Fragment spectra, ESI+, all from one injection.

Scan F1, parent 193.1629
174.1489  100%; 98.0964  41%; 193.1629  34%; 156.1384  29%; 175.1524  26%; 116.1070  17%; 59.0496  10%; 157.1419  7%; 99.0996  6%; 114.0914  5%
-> [M+H]+ of C9H21NO3, probably Triisopropanolamine, CC(O)CN(CC(C)O)CC(C)O. What was isolated is the M+1 isotope of that ion. Estimated probability 0.82. Retention 18 s.

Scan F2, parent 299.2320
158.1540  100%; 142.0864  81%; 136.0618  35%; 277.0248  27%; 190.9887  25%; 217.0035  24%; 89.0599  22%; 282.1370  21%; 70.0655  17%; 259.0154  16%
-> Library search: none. Formula: undetermined. Fragments with one fitting formula: 158.1540 C9H20NO+, 142.0864 C7H12NO2+, 89.0599 C4H9O2+, 70.0655 C4H8N+. Retention 22 s.

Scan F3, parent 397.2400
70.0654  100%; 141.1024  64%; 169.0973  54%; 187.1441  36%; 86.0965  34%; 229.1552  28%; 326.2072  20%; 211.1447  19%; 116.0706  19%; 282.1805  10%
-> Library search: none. Formula: undetermined. Fragments with one fitting formula: 169.0973 C8H13N2O2+, 141.1024 C7H13N2O+, 116.0706 C5H10NO2+, 86.0965 C5H12N+, 70.0654 C4H8N+. Retention 101 s.

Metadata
Source given for the study: environmental samples
Mass spectrometer: Q Exactive
Preparation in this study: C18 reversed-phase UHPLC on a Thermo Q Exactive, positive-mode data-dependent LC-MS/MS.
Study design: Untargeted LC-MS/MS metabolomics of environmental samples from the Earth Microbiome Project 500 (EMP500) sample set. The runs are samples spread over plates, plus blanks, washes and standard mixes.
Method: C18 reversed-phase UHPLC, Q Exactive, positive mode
Project: EMP 500 Metabolomics
Keywords: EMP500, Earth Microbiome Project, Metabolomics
